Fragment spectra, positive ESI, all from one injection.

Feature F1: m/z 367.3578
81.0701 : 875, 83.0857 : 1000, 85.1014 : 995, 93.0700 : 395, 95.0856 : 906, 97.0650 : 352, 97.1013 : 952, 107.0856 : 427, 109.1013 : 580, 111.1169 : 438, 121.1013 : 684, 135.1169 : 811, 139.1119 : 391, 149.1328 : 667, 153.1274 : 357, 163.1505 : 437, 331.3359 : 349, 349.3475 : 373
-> A weak lead: FA 24:1, C24H46O2, [M+H]+. Observed at 363 s.
Peak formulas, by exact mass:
- 81.0701 C6H9+
- 83.0857 C6H11+
- 85.1014 C6H13+
- 93.0700 C7H9+
- 95.0856 C7H11+
- 97.0650 C6H9O+
- 97.1013 C7H13+
- 107.0856 C8H11+
- 109.1013 C8H13+
- 111.1169 C8H15+
- 121.1013 C9H13+
- 135.1169 C10H15+
- 139.1119 C9H15O+
- 149.1328 C11H17+
- 153.1274 C10H17O+
- 331.3359 C24H43+ loss of 2 H2O
- 349.3475 C24H45O+ loss of H2O

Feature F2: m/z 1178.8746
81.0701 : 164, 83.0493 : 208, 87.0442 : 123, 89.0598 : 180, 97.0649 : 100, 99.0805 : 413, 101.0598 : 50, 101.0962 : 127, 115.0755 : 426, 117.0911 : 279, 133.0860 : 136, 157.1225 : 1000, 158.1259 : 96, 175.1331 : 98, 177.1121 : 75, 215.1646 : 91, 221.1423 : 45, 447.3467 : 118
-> Small ions: 157.1225 C9H17O2+, 133.0860 C6H13O3+, 117.0911 C6H13O2+, 115.0755 C6H11O2+, 101.0962 C6H13O+, 99.0805 C6H11O+, 97.0649 C6H9O+, 89.0598 C4H9O2+, 87.0442 C4H7O2+, 83.0493 C5H7O+, 81.0701 C6H9+. Observed at 364 s.

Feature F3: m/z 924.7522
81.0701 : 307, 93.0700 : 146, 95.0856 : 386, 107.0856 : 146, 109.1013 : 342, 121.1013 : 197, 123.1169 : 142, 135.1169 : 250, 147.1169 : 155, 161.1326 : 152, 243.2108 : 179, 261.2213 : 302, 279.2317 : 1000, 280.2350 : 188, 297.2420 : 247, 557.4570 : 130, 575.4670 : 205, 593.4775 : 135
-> Tentative composition C54H102NO10+. Observed at 370 s.
Peak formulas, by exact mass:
- 81.0701 C6H9+
- 93.0700 C7H9+
- 95.0856 C7H11+
- 107.0856 C8H11+
- 109.1013 C8H13+
- 121.1013 C9H13+
- 123.1169 C9H15+
- 135.1169 C10H15+
- 147.1169 C11H15+
- 161.1326 C12H17+
- 243.2108 C18H27+
- 261.2213 C18H29O+
- 279.2317 C18H31O2+
- 297.2420 C18H33O3+
- 575.4670 C36H63O5+
- 593.4775 C36H65O6+

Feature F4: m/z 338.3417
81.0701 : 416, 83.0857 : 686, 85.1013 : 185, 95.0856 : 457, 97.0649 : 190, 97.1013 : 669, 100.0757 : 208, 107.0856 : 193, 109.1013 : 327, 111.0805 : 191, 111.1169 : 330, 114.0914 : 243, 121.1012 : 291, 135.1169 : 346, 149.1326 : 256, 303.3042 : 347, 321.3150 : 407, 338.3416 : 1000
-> Likely formula C22H43NO ([M+H]+, ion C22H44NO+). Observed at 371 s.
Peak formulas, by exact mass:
- 81.0701 C6H9+
- 83.0857 C6H11+
- 85.1013 C6H13+
- 95.0856 C7H11+
- 97.0649 C6H9O+
- 97.1013 C7H13+
- 100.0757 C5H10NO+
- 107.0856 C8H11+
- 109.1013 C8H13+
- 111.0805 C7H11O+
- 111.1169 C8H15+
- 114.0914 C6H12NO+
- 121.1012 C9H13+
- 135.1169 C10H15+
- 149.1326 C11H17+
- 303.3042 C22H39+ loss of H2O + NH3
- 321.3150 C22H41O+ loss of NH3
- 338.3416 C22H44NO+ (precursor)

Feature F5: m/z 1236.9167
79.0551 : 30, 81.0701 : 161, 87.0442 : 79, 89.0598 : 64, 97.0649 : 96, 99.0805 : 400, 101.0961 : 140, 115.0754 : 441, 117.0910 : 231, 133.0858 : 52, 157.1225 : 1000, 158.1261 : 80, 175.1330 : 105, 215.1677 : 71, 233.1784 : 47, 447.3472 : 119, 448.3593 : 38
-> Small ions: 157.1225 C9H17O2+, 117.0910 C6H13O2+, 115.0754 C6H11O2+, 101.0961 C6H13O+, 99.0805 C6H11O+, 97.0649 C6H9O+, 89.0598 C4H9O2+, 87.0442 C4H7O2+, 81.0701 C6H9+. Observed at 371 s.

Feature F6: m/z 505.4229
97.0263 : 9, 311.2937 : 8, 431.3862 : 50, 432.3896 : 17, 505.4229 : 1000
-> Likely formula C30H58O4 ([M+Na]+, ion C30H58NaO4+). Another ion of the same compound would help confirm this. Observed at 379 s.
Peak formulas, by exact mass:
- 97.0263 C3H6NaO2+
- 311.2937 C20H39O2+
- 431.3862 C27H52NaO2+ loss of C3H6O2
- 505.4229 C30H58NaO4+ (precursor)

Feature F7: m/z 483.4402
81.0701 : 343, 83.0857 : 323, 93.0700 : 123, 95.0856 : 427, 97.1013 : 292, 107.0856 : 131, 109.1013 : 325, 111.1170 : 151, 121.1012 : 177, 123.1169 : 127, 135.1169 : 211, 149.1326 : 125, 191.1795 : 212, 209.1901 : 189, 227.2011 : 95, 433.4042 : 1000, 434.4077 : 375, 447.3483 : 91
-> Likely formula C30H58O4 ([M+H]+, ion C30H59O4+). Observed at 380 s.
Peak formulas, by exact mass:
- 81.0701 C6H9+
- 83.0857 C6H11+
- 93.0700 C7H9+
- 95.0856 C7H11+
- 97.1013 C7H13+
- 107.0856 C8H11+
- 109.1013 C8H13+
- 111.1170 C8H15+
- 121.1012 C9H13+
- 123.1169 C9H15+
- 135.1169 C10H15+
- 149.1326 C11H17+
- 191.1795 C14H23+
- 209.1901 C14H25O+
- 227.2011 C14H27O2+
- 433.4042 C29H53O2+ loss of CH6O2

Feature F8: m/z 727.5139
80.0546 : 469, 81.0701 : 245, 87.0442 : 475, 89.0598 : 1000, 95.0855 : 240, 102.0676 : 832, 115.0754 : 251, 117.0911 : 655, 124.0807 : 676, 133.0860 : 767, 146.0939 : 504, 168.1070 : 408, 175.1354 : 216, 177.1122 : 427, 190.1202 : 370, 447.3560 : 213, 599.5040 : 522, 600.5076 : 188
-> Small ions: 133.0860 C6H13O3+, 117.0911 C6H13O2+, 115.0754 C6H11O2+, 95.0855 C7H11+, 89.0598 C4H9O2+, 87.0442 C4H7O2+, 81.0701 C6H9+. Observed at 386 s.

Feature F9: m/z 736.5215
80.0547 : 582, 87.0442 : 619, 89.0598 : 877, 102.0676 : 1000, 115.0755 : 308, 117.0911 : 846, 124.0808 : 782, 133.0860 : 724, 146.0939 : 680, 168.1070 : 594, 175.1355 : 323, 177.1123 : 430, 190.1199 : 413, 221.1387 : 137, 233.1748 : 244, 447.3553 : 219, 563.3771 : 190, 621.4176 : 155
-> Small ions: 133.0860 C6H13O3+, 117.0911 C6H13O2+, 115.0755 C6H11O2+, 89.0598 C4H9O2+, 87.0442 C4H7O2+. Observed at 390 s.

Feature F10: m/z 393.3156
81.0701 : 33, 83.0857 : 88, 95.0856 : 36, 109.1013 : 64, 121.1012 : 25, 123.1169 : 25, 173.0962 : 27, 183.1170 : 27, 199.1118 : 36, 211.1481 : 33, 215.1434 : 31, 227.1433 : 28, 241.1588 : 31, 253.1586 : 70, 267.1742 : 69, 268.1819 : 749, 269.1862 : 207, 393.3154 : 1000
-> Tentative composition C28H41O+. This scan alone may not settle the call. Observed at 396 s.
Ranked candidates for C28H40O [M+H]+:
- Ergosta-4,6,8(14),22-tetraen-3-one, CC(C)C(C)C=CC(C)C1CCC2=C3C=CC4=CC(=O)CCC4(C)C3CCC21C (0.38)
- none of these (0.62)
Peak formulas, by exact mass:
- 81.0701 C6H9+
- 83.0857 C6H11+
- 95.0856 C7H11+
- 109.1013 C8H13+
- 199.1118 C14H15O+
- 211.1481 C16H19+
- 215.1434 C15H19O+
- 241.1588 C17H21O+
- 253.1586 C18H21O+
- 267.1742 C19H23O+
- 268.1819 C19H24O+•
- 393.3154 C28H41O+ (precursor)

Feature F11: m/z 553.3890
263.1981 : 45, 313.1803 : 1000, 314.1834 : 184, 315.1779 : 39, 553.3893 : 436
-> Likely formula C30H58O5S ([M+Na]+, ion C30H58NaO5S+). Observed at 396 s.
Ranked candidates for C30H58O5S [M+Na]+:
- Didodecyl 3,3'-sulphinylbispropionate, CCCCCCCCCCCCOC(=O)CC[S+]([O-])CCC(=O)OCCCCCCCCCCCC (0.37)
- none of these (0.63)
Peak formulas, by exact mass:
- 263.1981 C15H28NaO2+
- 313.1803 C15H30NaO3S+
- 553.3893 C30H58NaO5S+ (precursor)

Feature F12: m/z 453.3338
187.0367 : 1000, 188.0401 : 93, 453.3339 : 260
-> Tentative composition C28H46NaO3+. Observed at 399 s.
Ranked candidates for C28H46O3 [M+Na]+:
- Cc1cc(O)c(C=O)c2c1OC(C)(CCCC(C)CCCC(C)CCCC(C)C)CC2 (0.18)
- CC1=C(C)C2=C(CCC(C)(CCCC(C)CCCC(C)CCCC(C)C)O2)C(=O)C1=O (0.10)
- Cc1c(O)cc2c(c1C=O)OC(C)(CCCC(C)CCCC(C)CCCC(C)C)CC2 (0.07)
- CC(=CCC1=C(O)C(C)=C(C)C(=O)C1=O)CCCC(C)CCCC(C)CCCC(C)C (0.06)
- CC(=O)c1c(O)ccc2c1OC(C)(CCCC(C)CCCC(C)CCCC(C)C)CC2 (0.05)
- none of these (0.54)
Peak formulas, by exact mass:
- 187.0367 C9H8NaO3+
- 453.3339 C28H46NaO3+ (precursor)

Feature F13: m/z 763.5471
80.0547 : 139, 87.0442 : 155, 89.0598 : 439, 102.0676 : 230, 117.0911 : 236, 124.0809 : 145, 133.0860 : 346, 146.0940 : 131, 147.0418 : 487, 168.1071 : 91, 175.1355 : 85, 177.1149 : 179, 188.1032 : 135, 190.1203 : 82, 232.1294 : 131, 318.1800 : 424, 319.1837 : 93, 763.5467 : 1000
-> Small ions: 133.0860 C6H13O3+, 117.0911 C6H13O2+, 89.0598 C4H9O2+, 87.0442 C4H7O2+. Observed at 401 s.

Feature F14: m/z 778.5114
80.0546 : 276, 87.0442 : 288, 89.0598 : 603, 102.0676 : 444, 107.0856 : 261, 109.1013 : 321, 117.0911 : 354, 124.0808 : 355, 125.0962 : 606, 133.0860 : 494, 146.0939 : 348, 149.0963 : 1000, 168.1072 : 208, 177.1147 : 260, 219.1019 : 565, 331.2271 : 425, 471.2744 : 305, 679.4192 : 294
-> Tentative composition C43H72NO11+. This scan alone may not settle the call. Observed at 402 s.
Peak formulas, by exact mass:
- 87.0442 C4H7O2+
- 107.0856 C8H11+
- 109.1013 C8H13+
- 117.0911 C6H13O2+
- 125.0962 C8H13O+
- 149.0963 C10H13O+
- 219.1019 C13H15O3+
- 331.2271 C21H31O3+
- 471.2744 C28H39O6+
- 679.4192 C41H59O8+ loss of C2H13NO3

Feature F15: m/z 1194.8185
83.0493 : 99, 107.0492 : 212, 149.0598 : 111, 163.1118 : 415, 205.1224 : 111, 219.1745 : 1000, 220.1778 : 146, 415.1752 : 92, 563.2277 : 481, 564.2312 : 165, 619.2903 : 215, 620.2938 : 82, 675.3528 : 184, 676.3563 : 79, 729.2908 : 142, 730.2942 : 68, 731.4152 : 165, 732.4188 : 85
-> Likely Antioxidant 1010, CC(C)(C)c1cc(CCC(=O)OCC(COC(=O)CCc2cc(C(C)(C)C)c(O)c(C(C)(C)C)c2)(COC(=O)CCc2cc(C(C)(C)C)c(O)c(C(C)(C)C)c2)COC(=O)CCc2cc(C(C)(C)C)c(O)c(C(C)(C)C)c2)cc(C(C)(C)C)c1O (C73H108O12, [M+NH4]+). Observed at 410 s.
Ranked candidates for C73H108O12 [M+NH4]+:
- Antioxidant 1010, CC(C)(C)c1cc(CCC(=O)OCC(COC(=O)CCc2cc(C(C)(C)C)c(O)c(C(C)(C)C)c2)(COC(=O)CCc2cc(C(C)(C)C)c(O)c(C(C)(C)C)c2)COC(=O)CCc2cc(C(C)(C)C)c(O)c(C(C)(C)C)c2)cc(C(C)(C)C)c1O (0.84)
- none of these (0.16)
Peak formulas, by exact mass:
- 83.0493 C5H7O+
- 107.0492 C7H7O+ hydroxybenzyl
- 149.0598 C9H9O2+
- 163.1118 C11H15O+
- 205.1224 C13H17O2+
- 219.1745 C15H23O+
- 415.1752 C23H27O7+
- 675.3528 C40H51O9+
- 729.2908 C41H45O12+
- 731.4152 C44H59O9+

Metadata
Organism or sample type: Zea mays with Bacillus subtilis
MS platform: Q-Exactive
Preparation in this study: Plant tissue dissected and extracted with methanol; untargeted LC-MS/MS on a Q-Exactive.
Sample: treatment: Bacillus subtilis inoculation; extract: methanol; material: corn plant tissue
Title: Corn-Bacillus Interaction V
Accession: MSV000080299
